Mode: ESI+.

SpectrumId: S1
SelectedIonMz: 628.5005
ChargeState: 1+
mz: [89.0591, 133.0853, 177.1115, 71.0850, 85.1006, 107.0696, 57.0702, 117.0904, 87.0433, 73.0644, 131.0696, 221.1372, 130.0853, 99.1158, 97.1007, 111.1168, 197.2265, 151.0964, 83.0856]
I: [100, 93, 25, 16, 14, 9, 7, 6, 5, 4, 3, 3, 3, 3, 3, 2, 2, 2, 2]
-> C32H70NO10+; most likely C32H66O10 as [M+NH4]+. No structure assigned. Class: Organooxygen compounds. Confidence 0.97. Observed at 709 s.
Structure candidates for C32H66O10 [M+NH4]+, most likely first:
CCCCCCCCCCCCCCOCCOCCOCCOCCOCCOCCOCCOCCOCCO (0.30)
not listed (0.70)
Assigned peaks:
m/z 177.1115 C8H17O4+
m/z 133.0853 C6H13O3+
m/z 117.0904 C6H13O2+
m/z 107.0696 C4H11O3+
m/z 89.0591 C4H9O2+
m/z 87.0433 C4H7O2+
m/z 85.1006 C6H13+
m/z 71.0850 C5H11+
m/z 57.0702 C4H9+

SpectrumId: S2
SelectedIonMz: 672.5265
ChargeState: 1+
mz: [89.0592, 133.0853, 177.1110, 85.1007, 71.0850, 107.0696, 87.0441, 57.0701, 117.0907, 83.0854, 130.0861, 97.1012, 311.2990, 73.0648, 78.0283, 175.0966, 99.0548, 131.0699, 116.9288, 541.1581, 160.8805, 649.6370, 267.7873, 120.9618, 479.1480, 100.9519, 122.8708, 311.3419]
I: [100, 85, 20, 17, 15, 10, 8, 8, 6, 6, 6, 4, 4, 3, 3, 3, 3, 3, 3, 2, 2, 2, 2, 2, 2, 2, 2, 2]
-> Tentatively CCCCCCCCCCCCCCOCCOCCOCCOCCOCCOCCOCCOCCOCCOCCO or a related isomer (C34H70O11, [M+NH4]+). Class: Organooxygen compounds. Confidence 0.53. Observed at 714 s.
Structure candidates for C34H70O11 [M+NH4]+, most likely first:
CCCCCCCCCCCCCCOCCOCCOCCOCCOCCOCCOCCOCCOCCOCCO (0.35)
not listed (0.65)
Assigned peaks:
m/z 177.1110 C8H17O4+
m/z 133.0853 C6H13O3+
m/z 117.0907 C6H13O2+
m/z 107.0696 C4H11O3+
m/z 97.1012 C7H13+
m/z 89.0592 C4H9O2+
m/z 87.0441 C4H7O2+
m/z 85.1007 C6H13+
m/z 83.0854 C6H11+
m/z 71.0850 C5H11+
m/z 57.0701 C4H9+

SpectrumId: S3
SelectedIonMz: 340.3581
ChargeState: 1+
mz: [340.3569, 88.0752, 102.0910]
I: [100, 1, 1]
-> C22H46NO+; most likely C22H45NO as [M+H]+. No structure assigned. Confidence 0.88. Observed at 737 s.
Structure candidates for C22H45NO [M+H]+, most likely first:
Docosanamide, CCCCCCCCCCCCCCCCCCCCCC(N)=O (0.36)
4-octadecylmorpholine, CCCCCCCCCCCCCCCCCCN1CCOCC1 (0.07)
not listed (0.57)
Assigned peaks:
m/z 340.3569 C22H46NO+ precursor
m/z 102.0910 C5H12NO+
m/z 88.0752 C4H10NO+

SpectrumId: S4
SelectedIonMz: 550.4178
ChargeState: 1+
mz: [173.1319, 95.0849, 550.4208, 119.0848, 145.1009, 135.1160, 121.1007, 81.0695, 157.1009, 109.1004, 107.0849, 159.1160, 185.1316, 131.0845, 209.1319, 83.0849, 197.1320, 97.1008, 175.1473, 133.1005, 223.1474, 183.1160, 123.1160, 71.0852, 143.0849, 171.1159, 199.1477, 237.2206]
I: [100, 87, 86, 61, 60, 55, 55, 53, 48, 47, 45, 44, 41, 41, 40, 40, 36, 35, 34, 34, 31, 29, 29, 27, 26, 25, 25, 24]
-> Low-mass fragments fit 173.1319 C13H17+, 171.1159 C13H15+, 159.1160 C12H15+, 157.1009 C12H13+, 145.1009 C11H13+, 143.0849 C11H11+, 135.1160 C10H15+, 133.1005 C10H13+, 131.0845 C10H11+, 123.1160 C9H15+, 121.1007 C9H13+, 119.0848 C9H11+, 109.1004 C8H13+, 107.0849 C8H11+, 97.1008 C7H13+, 95.0849 C7H11+, 83.0849 C6H11+, 81.0695 C6H9+, 71.0852 C5H11+. Observed at 737 s.

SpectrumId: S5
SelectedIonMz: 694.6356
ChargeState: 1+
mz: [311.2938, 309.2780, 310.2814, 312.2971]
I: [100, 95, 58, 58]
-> Tentative composition C43H84NO5+. Confidence 0.59. Observed at 739 s.
Structure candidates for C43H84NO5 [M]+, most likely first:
CCCCCCCCC=CCCCCCCCC(=O)OCC[N+](C)(CCO)CCOC(=O)CCCCCCCCCCCCCCCCC (0.48)
not listed (0.52)
Assigned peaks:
m/z 311.2938 C20H39O2+
m/z 309.2780 C20H37O2+

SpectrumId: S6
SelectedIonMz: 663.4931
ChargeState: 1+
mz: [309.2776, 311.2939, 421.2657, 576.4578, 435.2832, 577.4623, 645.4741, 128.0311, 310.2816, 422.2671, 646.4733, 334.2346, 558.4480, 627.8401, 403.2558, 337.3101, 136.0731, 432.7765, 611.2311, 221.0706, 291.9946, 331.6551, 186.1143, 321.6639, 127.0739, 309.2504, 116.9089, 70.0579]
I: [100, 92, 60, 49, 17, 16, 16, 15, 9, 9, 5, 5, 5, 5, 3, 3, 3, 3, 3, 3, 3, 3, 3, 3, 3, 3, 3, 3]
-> C36H68N2NaO7+; most likely C36H68N2O7 as [M+Na]+. No structure assigned. Class: Carboxylic acids and derivatives. Confidence 0.94. Observed at 741 s.
Structure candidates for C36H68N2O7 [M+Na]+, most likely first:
CC(C)CCCCCCCCCCCC(=O)OC(CCCCCCCCCCC(C)C)CC(=O)NCC(=O)NC(CO)C(=O)O (0.15)
CC(C)CCCCCCCCCCCC(CC(=O)NCC(=O)NC(CO)C(=O)O)OC(=O)CCCCCCCCCCC(C)C (in silico) (0.06)
Topostin D (D640), CCCCCCCCCCCCCC(CC(=O)NCC(=O)NC(CO)C(=O)O)OC(=O)CCCCCCCCCCCC(C)C (0.05)
NAGlySer 15:0/16:0, CCCCCCCCCCCCCCC(=O)OC(CCCCCCCC)CCCCCCC(=O)NCC(=O)NC(CO)C(=O)O (0.05)
CCCCCCCCCCCCCC(=O)OC(CCCCCCCC)CCCCCCCC(=O)NCC(=O)NC(CO)C(=O)O (0.04)
not listed (0.65)
Assigned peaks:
m/z 421.2657 C21H38N2NaO5+
m/z 334.2346 C18H33NNaO3+
m/z 311.2939 C20H39O2+
m/z 309.2776 C20H37O2+
m/z 128.0311 C3H7NNaO3+

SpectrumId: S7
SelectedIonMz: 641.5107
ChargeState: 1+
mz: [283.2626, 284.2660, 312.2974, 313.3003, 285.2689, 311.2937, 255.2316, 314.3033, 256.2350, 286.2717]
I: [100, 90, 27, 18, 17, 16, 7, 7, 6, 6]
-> Composition C36H69N2O7+; not identified further. A better scan would help confirm this. Observed at 748 s.

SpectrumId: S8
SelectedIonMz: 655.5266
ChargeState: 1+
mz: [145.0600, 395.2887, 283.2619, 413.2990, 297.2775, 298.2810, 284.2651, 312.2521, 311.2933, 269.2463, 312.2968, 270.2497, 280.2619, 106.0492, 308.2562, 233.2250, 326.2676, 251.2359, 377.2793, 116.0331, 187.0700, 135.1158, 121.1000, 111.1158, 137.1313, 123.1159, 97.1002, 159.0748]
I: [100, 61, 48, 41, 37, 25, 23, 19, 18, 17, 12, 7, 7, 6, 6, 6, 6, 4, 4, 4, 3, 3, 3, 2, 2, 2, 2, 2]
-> Tentatively CC(C)CCCCCCCCCCCC(=O)OC(CCCCCCCCCCCC(C)C)CC(=O)NCC(=O)NC(CO)C(=O)O or a related isomer (C37H70N2O7, [M+H]+). Confidence 0.52. Observed at 767 s.
Structure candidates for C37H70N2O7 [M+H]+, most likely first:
CC(C)CCCCCCCCCCCC(=O)OC(CCCCCCCCCCCC(C)C)CC(=O)NCC(=O)NC(CO)C(=O)O (0.29)
NAGlySer 15:0/17:0, CCCCCCCCCCCCCCC(=O)OC(CCCCCCCC)CCCCCCCC(=O)NCC(=O)NC(CO)C(=O)O (0.06)
not listed (0.65)
Assigned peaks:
m/z 413.2990 C22H41N2O5+
m/z 395.2887 C22H39N2O4+
m/z 326.2676 C19H36NO3+
m/z 312.2521 C18H34NO3+
m/z 311.2933 C20H39O2+
m/z 308.2562 C19H34NO2+
m/z 297.2775 C19H37O2+
m/z 283.2619 C18H35O2+
m/z 280.2619 C18H34NO+
m/z 269.2463 C17H33O2+
m/z 251.2359 C17H31O+
m/z 233.2250 C17H29+
m/z 145.0600 C5H9N2O3+
m/z 106.0492 C3H8NO3+

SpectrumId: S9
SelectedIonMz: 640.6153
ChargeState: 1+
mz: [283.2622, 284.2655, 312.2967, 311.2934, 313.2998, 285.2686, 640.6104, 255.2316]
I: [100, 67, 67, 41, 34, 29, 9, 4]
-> Tentative composition C40H80NO4+. The selected precursor is its M+2 isotope peak. Observed at 768 s.

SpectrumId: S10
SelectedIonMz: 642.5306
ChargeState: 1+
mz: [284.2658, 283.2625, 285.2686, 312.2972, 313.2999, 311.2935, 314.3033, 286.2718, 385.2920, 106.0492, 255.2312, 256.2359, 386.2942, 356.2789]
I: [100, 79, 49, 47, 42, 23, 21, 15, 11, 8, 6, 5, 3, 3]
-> Composition C37H72NO7+; not identified further. This ion alone may not settle the call. Observed at 771 s.

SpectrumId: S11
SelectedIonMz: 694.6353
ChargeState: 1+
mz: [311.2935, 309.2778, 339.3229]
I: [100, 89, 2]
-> Tentative composition C43H84NO5+. Observed at 777 s.
Assigned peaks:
m/z 311.2935 C20H39O2+
m/z 309.2778 C20H37O2+

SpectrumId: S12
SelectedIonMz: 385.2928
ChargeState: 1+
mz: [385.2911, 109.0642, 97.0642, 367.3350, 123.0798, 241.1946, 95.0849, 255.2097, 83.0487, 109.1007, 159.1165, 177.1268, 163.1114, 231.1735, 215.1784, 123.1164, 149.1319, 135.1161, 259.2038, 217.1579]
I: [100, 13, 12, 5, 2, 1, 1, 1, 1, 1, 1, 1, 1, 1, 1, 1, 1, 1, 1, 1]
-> Low-mass fragments fit 159.1165 C12H15+, 123.0798 C8H11O+, 109.1007 C8H13+, 109.0642 C7H9O+, 97.0642 C6H9O+, 95.0849 C7H11+, 83.0487 C5H7O+. Observed at 781 s.

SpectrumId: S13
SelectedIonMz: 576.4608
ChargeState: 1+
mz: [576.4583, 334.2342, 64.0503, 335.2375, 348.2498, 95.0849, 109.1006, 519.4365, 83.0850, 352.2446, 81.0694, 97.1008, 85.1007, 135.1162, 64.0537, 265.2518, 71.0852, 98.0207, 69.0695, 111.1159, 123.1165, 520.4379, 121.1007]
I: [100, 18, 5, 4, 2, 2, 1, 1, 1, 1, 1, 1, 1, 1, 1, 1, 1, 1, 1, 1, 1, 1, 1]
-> [M+Na]+ of C33H63NO5; probably NAGly 15:0/16:0, CCCCCCCCCCCCCCC(=O)OC(CCCCCCCC)CCCCCCC(=O)NCC(=O)O or a near isomer. Class: Carboxylic acids and derivatives. Confidence 0.81. Observed at 785 s.
Structure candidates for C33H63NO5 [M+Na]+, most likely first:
Topostin B-553, CCCCCCCCCCCCCC(CC(=O)NCC(=O)O)OC(=O)CCCCCCCCCCCC(C)C (0.29)
NAGly 15:0/16:0, CCCCCCCCCCCCCCC(=O)OC(CCCCCCCC)CCCCCCC(=O)NCC(=O)O (0.26)
CC(C)CCCCCCCCCCCC(=O)OC(CCCCCCCCCCC(C)C)CC(=O)NCC(=O)O (0.08)
CC(C)CCCCCCCCCCCC(CC(=O)NCC(=O)O)OC(=O)CCCCCCCCCCC(C)C (0.05)
not listed (0.32)
Assigned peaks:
m/z 576.4583 C33H63NNaO5+ precursor
m/z 519.4365 C31H60NaO4+ (C2H3NO lost)
m/z 352.2446 C18H35NNaO4+
m/z 348.2498 C19H35NNaO3+
m/z 334.2342 C18H33NNaO3+
m/z 109.1006 C8H13+
m/z 97.1008 C7H13+
m/z 95.0849 C7H11+
m/z 85.1007 C6H13+
m/z 83.0850 C6H11+
m/z 81.0694 C6H9+

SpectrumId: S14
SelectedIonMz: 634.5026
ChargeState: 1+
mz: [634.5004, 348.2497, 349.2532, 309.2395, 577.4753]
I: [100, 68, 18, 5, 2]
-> Tentatively CC(C)CCCCCCCCCCCC(O)CC(=O)OC(CCCCCCCCCCCC(C)C)CC(=O)NCC(=O)O or a related isomer (C36H69NO6, [M+Na]+). Confidence 0.51. Observed at 787 s.
Structure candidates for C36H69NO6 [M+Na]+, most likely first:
CC(C)CCCCCCCCCCCC(O)CC(=O)OC(CCCCCCCCCCCC(C)C)CC(=O)NCC(=O)O (0.51)
not listed (0.49)
Assigned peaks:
m/z 634.5004 C36H69NNaO6+ precursor
m/z 348.2497 C19H35NNaO3+
m/z 309.2395 C17H34NaO3+

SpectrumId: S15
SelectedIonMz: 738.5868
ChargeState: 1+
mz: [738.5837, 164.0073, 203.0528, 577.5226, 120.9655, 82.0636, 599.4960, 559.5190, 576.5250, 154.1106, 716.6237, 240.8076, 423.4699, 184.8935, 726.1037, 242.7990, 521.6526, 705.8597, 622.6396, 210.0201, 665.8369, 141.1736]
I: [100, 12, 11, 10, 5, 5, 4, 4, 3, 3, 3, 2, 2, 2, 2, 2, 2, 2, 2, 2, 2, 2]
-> [M+Na]+ of HexCer 35:0;O2, C41H81NO8. Observed at 790 s.

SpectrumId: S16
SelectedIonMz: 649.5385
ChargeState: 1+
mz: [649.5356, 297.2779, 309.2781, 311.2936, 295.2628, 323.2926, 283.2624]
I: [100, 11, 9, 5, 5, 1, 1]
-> Candidate ion formulas, none certain: C40H73O6+ (score 0.35, explains 100%); C38H74NaO6+ (score 0.09, explains 100%). Observed at 790 s.

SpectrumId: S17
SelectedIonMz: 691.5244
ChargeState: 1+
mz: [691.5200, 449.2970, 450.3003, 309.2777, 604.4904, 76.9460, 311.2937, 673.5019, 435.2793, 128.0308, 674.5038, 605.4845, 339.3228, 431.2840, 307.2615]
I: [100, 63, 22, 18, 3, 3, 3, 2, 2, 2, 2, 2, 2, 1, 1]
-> C38H72N2NaO7+; most likely C38H72N2O7 as [M+Na]+. No structure assigned. Confidence 0.90. Observed at 797 s.
Structure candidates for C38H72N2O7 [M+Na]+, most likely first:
CC(C)CCCCCCCCCCCC(=O)OC(CCCCCCCCCCCC(C)C)CC(=O)NCCC(=O)NC(CO)C(=O)O (0.10)
COC(=O)C(CO)NC(=O)CNC(=O)CC(CCCCCCCCCCCC(C)C)OC(=O)CCCCCCCCCCCC(C)C (in silico) (0.10)
CC(C)CCCCCCCCCCCC(=O)OC(CCCCCCCCCCCC(C)C)CC(=O)NCC(=O)NC(C(=O)O)C(C)O (0.04)
CC(C)CCCCCCCCCCCCC(CC(=O)NCC(=O)NC(CO)C(=O)O)OC(=O)CCCCCCCCCCCC(C)C (in silico) (0.03)
not listed (0.73)
Assigned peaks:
m/z 691.5200 C38H72N2NaO7+ precursor
m/z 449.2970 C23H42N2NaO5+
m/z 311.2937 C20H39O2+
m/z 309.2777 C20H37O2+

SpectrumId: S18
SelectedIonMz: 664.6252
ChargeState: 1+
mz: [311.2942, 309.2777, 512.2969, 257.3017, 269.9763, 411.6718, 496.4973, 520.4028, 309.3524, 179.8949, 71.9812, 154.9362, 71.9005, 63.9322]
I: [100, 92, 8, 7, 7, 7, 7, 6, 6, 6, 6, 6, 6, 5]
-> Tentative composition C42H82NO4+. Confidence 0.59. Observed at 798 s.
Assigned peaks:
m/z 311.2942 C20H39O2+
m/z 309.2777 C20H37O2+

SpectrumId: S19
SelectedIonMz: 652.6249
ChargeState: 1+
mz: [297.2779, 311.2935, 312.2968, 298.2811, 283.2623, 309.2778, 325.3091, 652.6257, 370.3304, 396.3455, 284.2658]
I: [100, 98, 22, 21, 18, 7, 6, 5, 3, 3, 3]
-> Tentative composition C41H82NO4+. Observed at 801 s.
Assigned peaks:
m/z 652.6257 C41H82NO4+ precursor
m/z 325.3091 C21H41O2+
m/z 311.2935 C20H39O2+
m/z 309.2778 C20H37O2+
m/z 297.2779 C19H37O2+
m/z 283.2623 C18H35O2+

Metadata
Source given for the study: environmental samples
Acquired on: LTQ Orbitrap Elite
Study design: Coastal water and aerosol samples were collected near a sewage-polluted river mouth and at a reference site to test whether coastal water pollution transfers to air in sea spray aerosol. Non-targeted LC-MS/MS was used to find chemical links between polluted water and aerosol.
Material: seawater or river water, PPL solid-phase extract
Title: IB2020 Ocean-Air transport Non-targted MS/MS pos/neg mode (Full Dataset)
